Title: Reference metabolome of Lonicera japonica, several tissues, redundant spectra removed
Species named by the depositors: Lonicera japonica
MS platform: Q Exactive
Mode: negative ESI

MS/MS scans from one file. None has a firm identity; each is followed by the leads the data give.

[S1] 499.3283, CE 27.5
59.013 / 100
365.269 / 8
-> Tentative composition C27H47O8-.

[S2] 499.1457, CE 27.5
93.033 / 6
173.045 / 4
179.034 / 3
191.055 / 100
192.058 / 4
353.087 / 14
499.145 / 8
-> C22H27O13-; most likely C22H28O13 as [M-H]-. No structure assigned.

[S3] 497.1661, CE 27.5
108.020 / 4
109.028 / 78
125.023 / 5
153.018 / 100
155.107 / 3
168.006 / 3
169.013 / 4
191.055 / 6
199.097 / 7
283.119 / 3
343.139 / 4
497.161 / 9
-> Tentative composition C23H29O12-. This spectrum alone may not be enough to confirm it.

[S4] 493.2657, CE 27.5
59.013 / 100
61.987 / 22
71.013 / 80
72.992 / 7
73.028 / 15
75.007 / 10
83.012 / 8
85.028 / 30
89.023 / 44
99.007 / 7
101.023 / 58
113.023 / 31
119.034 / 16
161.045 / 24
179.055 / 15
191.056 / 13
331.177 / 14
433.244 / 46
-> Tentative composition C23H41O11-. This spectrum alone may not be enough to confirm it.

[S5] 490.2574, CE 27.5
78.958 / 12
140.011 / 4
195.138 / 9
214.048 / 6 C5H13NO6P-
223.133 / 8 C13H19O3-
275.202 / 5 C18H27O2-
293.212 / 100 C18H29O3-
294.215 / 9
490.257 / 25 precursor
-> Tentatively the lipid LPE 18:3;O (C23H42NO8P, [M-H]-).

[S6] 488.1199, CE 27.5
137.023 / 39
151.003 / 10
164.034 / 46
191.055 / 13
227.035 / 6 C13H7O4-
255.029 / 9
256.038 / 7
257.045 / 10 C14H9O5-
268.038 / 10 C15H8O5-•
281.047 / 8 C16H9O5-
284.032 / 31 C15H8O6-•
285.041 / 85 C15H9O6-
299.055 / 6
308.057 / 17 C17H10NO5-
326.065 / 16 C14H14O9-•
326.091 / 12
447.094 / 19 C21H19O11-
488.120 / 100 precursor
-> Tentative composition C23H22NO11-.

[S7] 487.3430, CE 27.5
409.311 / 1 C28H41O2-
469.333 / 1 C30H45O4-
487.343 / 100 precursor
-> C30H47O5-; most likely C30H48O5 as [M-H]-. No structure assigned.

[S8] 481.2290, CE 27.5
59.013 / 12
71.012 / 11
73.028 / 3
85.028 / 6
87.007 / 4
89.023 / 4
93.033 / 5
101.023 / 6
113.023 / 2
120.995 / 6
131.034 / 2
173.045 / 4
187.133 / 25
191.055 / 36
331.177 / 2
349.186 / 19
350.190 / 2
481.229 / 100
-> Tentative composition C21H37O12-. This spectrum alone may not be enough to confirm it.

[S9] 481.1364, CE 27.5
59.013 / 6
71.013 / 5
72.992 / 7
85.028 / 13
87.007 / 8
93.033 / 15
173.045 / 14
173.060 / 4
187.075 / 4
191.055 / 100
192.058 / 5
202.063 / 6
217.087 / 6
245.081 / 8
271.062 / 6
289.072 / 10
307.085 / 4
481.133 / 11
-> Formula candidates: C23H21N4O8- (score 0.15, explains 92%). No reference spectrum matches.

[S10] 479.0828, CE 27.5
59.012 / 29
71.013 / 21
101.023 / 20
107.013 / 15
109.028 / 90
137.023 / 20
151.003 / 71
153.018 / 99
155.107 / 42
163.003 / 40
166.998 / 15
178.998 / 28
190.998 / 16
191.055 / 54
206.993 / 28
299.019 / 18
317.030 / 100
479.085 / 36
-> Losses from the precursor: C6H10O5 to 317.030, C6H12O6 to 299.019. No formula scored well. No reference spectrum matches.

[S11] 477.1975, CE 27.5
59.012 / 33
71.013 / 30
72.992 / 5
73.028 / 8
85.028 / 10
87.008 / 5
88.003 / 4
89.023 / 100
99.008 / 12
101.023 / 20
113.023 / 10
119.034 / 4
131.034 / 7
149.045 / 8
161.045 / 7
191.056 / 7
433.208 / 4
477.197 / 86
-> Tentative composition C21H33O12-. This spectrum alone may not be enough to confirm it.

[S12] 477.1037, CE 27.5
59.013 / 5
136.987 / 7
151.003 / 8
155.107 / 10
165.019 / 7
199.097 / 7 C10H15O4-
243.030 / 6 C13H7O5-
255.029 / 10
271.025 / 51
272.030 / 6
283.024 / 6
299.020 / 43
300.027 / 45
314.043 / 18
315.051 / 100 C16H11O7-
316.055 / 9
462.080 / 8
477.104 / 63 precursor
-> [M-H]- of C22H22O12; a weak lead is Neochilenin, COc1c(-c2ccc(OC3OC(CO)C(O)C(O)C3O)c(O)c2)oc2cc(O)cc(O)c2c1=O or something close to it. Likely class: Flavonoids.

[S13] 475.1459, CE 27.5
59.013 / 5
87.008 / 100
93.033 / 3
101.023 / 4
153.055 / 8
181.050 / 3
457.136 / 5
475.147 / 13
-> C20H27O13-; most likely C20H28O13 as [M-H]-. No structure assigned.

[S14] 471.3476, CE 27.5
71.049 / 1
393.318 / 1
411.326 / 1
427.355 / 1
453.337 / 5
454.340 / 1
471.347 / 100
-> Losses from the precursor: H2O to 453.337. Formula candidates: C30H47O4- (score 0.95, explains 49%). If C30H47O4-: assigned ions: 453.337 C30H45O3-, 393.318 C28H41O-. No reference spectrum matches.

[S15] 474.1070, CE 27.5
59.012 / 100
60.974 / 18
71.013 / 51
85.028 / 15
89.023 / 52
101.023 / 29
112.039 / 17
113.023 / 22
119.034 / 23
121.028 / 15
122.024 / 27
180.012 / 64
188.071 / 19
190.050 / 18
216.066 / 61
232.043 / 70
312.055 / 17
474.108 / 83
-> Losses from the precursor: C6H10O5 to 312.055. No formula scored well. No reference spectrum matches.

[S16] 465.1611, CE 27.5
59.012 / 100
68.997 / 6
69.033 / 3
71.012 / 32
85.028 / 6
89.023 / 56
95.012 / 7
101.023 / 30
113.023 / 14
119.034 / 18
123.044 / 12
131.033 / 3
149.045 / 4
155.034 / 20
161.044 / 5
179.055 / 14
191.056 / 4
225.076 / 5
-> Composition C19H29O13-; not identified further.

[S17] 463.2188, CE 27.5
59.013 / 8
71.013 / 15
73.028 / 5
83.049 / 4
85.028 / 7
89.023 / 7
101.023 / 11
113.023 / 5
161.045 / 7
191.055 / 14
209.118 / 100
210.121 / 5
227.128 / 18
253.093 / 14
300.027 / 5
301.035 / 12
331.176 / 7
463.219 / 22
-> Tentative composition C21H35O11-. This spectrum alone may not be enough to confirm it.

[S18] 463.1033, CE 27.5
59.013 / 16
74.023 / 35
78.958 / 26
151.003 / 12
152.995 / 19
191.055 / 40
374.079 / 21
385.072 / 16 C23H13O6-
401.066 / 11
402.074 / 21
414.074 / 48 C24H14O7-•
415.081 / 17
418.069 / 43
430.069 / 29 C24H14O8-•
433.093 / 74 C24H17O8-
445.093 / 100 C25H17O8-
446.097 / 12
463.104 / 35 precursor
-> [M-H]- of C25H20O9; a weak lead is COc1cc(C2Oc3c(O)cc(-c4cc(=O)c5c(O)cc(O)cc5o4)cc3C2CO)ccc1O or something close to it.
Chance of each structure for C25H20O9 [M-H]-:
- COc1cc(C2Oc3c(O)cc(-c4cc(=O)c5c(O)cc(O)cc5o4)cc3C2CO)ccc1O (0.23)
- COc1cc(C2Oc3ccc(-c4cc(=O)c5c(O)cc(O)cc5o4)c(O)c3C2CO)ccc1O (0.04)
- other (0.73)

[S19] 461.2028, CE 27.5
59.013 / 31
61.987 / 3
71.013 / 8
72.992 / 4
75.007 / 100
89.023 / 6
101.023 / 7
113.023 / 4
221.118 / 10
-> Composition C21H33O11-; not identified further.

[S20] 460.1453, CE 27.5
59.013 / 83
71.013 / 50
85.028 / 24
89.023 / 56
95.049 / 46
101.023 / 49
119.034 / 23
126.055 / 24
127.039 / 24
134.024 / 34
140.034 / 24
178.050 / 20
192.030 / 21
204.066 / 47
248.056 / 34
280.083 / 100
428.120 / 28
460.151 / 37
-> Losses from the precursor: CH4O to 428.120, C6H12O6 to 280.083. No formula scored well. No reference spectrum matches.

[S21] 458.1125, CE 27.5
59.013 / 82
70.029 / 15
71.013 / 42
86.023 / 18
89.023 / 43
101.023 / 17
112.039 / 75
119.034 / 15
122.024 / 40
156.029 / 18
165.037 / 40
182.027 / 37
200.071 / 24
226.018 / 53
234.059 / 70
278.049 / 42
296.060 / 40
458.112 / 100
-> Losses from the precursor: C6H10O5 to 296.060, C6H12O6 to 278.049. No formula scored well. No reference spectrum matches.

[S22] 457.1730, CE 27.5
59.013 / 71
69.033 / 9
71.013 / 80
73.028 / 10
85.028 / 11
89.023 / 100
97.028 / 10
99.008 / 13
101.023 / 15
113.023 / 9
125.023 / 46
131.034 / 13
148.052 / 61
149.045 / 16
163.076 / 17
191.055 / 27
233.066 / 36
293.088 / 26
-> Formula candidates: C22H25N4O7- (score 0.38, explains 95%). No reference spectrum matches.

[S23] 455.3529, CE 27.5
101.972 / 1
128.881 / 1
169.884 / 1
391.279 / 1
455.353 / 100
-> Tentative composition C30H47O3-.

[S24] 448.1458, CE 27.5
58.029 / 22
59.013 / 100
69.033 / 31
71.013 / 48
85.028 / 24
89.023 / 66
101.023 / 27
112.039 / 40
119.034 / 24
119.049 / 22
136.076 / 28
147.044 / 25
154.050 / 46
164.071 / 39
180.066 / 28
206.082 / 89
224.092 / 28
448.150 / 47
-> C18H26NO12-; most likely C18H27NO12 as [M-H]-. No structure assigned.

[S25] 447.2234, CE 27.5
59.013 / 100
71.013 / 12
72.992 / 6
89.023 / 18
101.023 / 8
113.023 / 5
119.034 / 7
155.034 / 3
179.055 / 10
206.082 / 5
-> Tentative composition C21H35O10-. This spectrum alone may not be enough to confirm it.
